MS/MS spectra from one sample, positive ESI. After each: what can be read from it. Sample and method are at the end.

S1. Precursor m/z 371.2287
strong (>30%): 84.0807 [C5H10N+]
medium (5-30%): 70.0651 [C4H8N+] 82.0650 [C5H8N+] 129.1024 [C6H13N2O+] 130.0863 [C6H12NO2+] 179.1182 [C10H15N2O+] 180.1019 [C10H14NO2+] 225.1231 [C11H17N2O3+]
weak (<5%): 67.0541 96.0805 127.0874 128.0711 162.0905 [C10H12NO+] 207.1114 353.2216 371.2325 [precursor]
-> Tentative composition C17H31N4O5+. Likely class: Carboxylic acids and derivatives. RT 12.8 min. Collision energy 50.

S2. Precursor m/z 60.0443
strong (>30%): 60.0443 [precursor]
medium (5-30%): 42.0338 [C2H4N+ (H2O lost)] 43.0178 [C2H3O+ (NH3 lost)]
weak (<5%): 42.9849 48.3601
-> Composition C2H6NO+; not identified further. Possibly formed in the source. RT 12.8 min. Collision energy 50.

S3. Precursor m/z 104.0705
strong (>30%): 56.0494 [C3H6N+ (CH4O2 lost)] 61.0106
medium (5-30%): 57.0335 [C3H5O+ (CH5NO lost)] 58.0649 [C3H8N+ (CH2O2 lost)] 87.0441 [C4H7O2+ (NH3 lost)] 104.0707 [precursor]
weak (<5%): 45.0334 69.0335 [C4H5O+ (H2O + NH3 lost)] 74.0600 [C3H8NO+ (CH2O lost)] 86.0598 [C4H8NO+ (H2O lost)]
-> C4H10NO2+; most likely C4H9NO2 as [M+H]+. No structure assigned. RT 12.8 min. Collision energy 50.
Structure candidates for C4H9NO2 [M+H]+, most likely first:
- (3-aminooxetan-3-yl)methanol, NC1(CO)COC1 0.11
- none of these 0.89

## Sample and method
Species: Escherichia coli
Acquired on: Thermo Orbitrap Exploris 240
This injection: dose: 4x MIC; time: 0 h; material: culture supernatant; strain: clinical isolate
Title: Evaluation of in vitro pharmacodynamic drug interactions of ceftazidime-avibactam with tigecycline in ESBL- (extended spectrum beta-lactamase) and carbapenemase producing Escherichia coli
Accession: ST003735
